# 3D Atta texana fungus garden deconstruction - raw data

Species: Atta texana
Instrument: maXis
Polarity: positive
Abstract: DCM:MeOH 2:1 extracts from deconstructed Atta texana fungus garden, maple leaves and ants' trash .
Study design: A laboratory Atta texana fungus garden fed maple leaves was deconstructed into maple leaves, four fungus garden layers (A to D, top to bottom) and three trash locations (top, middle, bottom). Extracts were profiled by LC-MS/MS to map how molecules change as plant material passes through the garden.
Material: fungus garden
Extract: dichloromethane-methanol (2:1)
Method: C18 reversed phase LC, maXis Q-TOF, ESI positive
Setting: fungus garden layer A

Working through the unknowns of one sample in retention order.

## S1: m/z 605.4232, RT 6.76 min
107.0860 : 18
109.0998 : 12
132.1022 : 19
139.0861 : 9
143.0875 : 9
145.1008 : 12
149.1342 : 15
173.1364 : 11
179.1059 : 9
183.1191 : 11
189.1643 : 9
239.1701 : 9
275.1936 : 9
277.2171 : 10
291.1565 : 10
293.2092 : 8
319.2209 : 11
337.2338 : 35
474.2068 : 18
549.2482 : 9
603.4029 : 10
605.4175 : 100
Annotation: By mass alone: 132.1022 C6H14NO2+, 107.0860 C8H11+. No confident formula. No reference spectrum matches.

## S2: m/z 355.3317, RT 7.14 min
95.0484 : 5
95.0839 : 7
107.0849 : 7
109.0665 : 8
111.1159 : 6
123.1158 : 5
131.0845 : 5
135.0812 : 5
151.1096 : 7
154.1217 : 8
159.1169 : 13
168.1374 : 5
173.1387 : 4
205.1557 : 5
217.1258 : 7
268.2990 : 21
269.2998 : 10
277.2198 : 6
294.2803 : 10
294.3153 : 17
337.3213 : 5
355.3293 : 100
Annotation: Neutral losses: H2O to 337.3213. Tentative formulas, best first: C21H43N2O2+, score 0.85. The first would be C21H42N2O2 as [M+H]+. Under C21H43N2O2+: fragments: 337.3213 C21H41N2O+, 294.3153 C20H40N+, 294.2803 C19H36NO+, 268.2990 C18H38N+, 168.1374 C10H18NO+, 159.1169 C12H15+, 154.1217 C9H16NO+, 135.0812 C9H11O+, 131.0845 C10H11+, 123.1158 C9H15+, 111.1159 C8H15+, 107.0849 C8H11+, 95.0484 C6H7O+. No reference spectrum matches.

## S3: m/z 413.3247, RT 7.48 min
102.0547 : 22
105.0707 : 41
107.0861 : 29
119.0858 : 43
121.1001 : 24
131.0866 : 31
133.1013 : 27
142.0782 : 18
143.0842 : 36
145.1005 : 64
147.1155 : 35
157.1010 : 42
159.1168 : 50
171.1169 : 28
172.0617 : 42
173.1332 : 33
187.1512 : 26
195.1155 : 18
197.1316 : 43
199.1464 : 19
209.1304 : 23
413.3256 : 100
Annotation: By mass alone: 173.1332 C13H17+, 171.1169 C13H15+, 159.1168 C12H15+, 157.1010 C12H13+, 119.0858 C9H11+, 107.0861 C8H11+, 102.0547 C4H8NO2+. No confident formula. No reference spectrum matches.

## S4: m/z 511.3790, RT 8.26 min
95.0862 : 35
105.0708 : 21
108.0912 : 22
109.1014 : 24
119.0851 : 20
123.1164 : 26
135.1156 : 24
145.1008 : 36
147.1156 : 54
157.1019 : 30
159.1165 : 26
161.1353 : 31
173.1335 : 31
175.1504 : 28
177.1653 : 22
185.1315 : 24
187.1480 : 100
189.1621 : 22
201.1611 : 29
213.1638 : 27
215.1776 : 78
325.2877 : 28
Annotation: Ion formula probably C33H51O4+.

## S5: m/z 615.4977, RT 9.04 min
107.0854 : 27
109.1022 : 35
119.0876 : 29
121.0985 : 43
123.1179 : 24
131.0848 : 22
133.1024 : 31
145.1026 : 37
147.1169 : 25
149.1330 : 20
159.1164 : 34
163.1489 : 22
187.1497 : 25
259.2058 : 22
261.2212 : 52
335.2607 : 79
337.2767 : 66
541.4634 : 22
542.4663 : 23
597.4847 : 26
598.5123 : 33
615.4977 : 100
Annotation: Composition C39H67O5+; not identified further.

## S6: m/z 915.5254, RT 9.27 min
378.1989 : 13
520.2372 : 15 (C36H30N3O+)
529.2199 : 14 (C32H33O7+)
533.2550 : 26
547.2370 : 59 (C35H33NO5+•)
548.2299 : 20
549.2437 : 13
563.2351 : 14
591.2581 : 75 (C35H35N4O5+)
592.2617 : 46 (C41H36O4+•)
593.2800 : 51 (C40H37N2O3+)
606.2523 : 23
607.2570 : 100 (C35H35N4O6+)
608.2521 : 52
609.2737 : 65 (C40H37N2O4+)
623.2513 : 20 (C35H35N4O7+)
675.3174 : 14 (C40H43N4O6+)
881.5106 : 13
899.5259 : 19
900.5353 : 13
901.5451 : 40
915.5247 : 23 (C55H71N4O8+ precursor)
Annotation: Ion formula probably C55H71N4O8+. Class: Tetrapyrroles and derivatives.

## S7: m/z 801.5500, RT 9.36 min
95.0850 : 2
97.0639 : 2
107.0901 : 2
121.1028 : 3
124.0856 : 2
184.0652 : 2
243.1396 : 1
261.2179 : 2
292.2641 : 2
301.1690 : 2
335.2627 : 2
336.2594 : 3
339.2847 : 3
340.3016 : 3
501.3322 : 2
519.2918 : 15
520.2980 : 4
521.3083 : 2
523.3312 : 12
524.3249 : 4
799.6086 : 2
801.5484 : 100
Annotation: By mass alone: 95.0850 C7H11+. No confident formula. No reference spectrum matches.

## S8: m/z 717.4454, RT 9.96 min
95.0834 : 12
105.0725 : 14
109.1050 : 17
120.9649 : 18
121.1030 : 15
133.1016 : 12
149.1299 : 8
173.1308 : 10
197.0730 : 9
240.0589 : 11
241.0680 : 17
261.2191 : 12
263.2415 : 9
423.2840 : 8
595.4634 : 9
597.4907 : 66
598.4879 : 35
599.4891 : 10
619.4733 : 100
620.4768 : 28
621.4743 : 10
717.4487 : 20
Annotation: Ion formula probably C39H67NaO8P+.

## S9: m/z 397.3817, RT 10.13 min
95.0861 : 23 (C7H11+)
107.0882 : 17
109.1017 : 12 (C8H13+)
120.0891 : 11
123.1158 : 27 (C9H15+)
133.1009 : 34
135.1160 : 22 (C10H15+)
137.1279 : 10
147.1172 : 100 (C11H15+)
161.1310 : 52
162.1381 : 8
163.1464 : 15
173.1304 : 14
175.1478 : 34 (C13H19+)
189.1311 : 8
189.1676 : 14
201.1633 : 11 (C15H21+ loss of C14H28)
203.1799 : 44 (C15H23+ loss of C14H26)
215.1730 : 12
243.2096 : 13 (C18H27+ loss of C11H22)
247.2468 : 9
397.3822 : 13 (C29H49+ precursor)
Annotation: Ion formula probably C29H49+.

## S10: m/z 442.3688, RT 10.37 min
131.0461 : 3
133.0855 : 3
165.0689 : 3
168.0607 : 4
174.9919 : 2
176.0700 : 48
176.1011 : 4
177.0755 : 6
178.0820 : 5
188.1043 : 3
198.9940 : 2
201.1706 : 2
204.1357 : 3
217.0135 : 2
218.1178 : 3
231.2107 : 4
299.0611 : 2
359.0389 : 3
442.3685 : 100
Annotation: Tentative formulas, best first: C29H48NO2+, score 0.36. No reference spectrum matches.

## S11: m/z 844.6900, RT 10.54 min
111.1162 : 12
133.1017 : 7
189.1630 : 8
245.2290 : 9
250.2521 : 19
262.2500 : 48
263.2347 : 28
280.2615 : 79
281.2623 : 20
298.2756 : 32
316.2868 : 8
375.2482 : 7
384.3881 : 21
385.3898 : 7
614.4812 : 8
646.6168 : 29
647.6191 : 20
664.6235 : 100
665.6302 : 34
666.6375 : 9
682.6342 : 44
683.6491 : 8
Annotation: Ion formula probably C48H94NO10+.

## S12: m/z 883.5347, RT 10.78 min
261.2522 : 5 (C14H33N2O2+)
353.2629 : 8 (C16H37N2O6+)
533.2504 : 24 (C30H35N3O6+•)
547.2336 : 82 (C33H31N4O4+)
548.2350 : 23
549.2544 : 17 (C38H33N2O2+)
575.2276 : 6 (C34H31N4O5+)
592.2603 : 11 (C41H36O4+•)
593.2753 : 34 (C35H37N4O5+)
594.2750 : 11 (C39H36N3O3+)
606.2484 : 35 (C35H34N4O6+•)
607.2563 : 100 (C35H35N4O6+)
608.2581 : 40
609.2684 : 13 (C35H37N4O6+)
613.4788 : 11 (C46H61+)
615.4944 : 10 (C46H63+)
825.5360 : 18
826.5382 : 15 (C53H70N4O4+•)
856.5274 : 8 (C54H70N3O6+ loss of HCN)
869.5377 : 6
869.5638 : 8
883.5438 : 27 (C55H71N4O6+ precursor)
Annotation: Ion formula probably C55H71N4O6+.

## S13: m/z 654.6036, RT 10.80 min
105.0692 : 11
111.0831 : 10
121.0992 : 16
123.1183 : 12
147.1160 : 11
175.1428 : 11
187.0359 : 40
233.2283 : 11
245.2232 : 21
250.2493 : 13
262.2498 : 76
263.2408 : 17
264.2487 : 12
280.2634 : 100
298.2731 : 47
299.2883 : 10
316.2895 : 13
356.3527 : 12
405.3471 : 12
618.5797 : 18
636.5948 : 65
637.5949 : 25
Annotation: Ion C40H80NO5+, likely [M+H]+ of C40H79NO5; structure open.
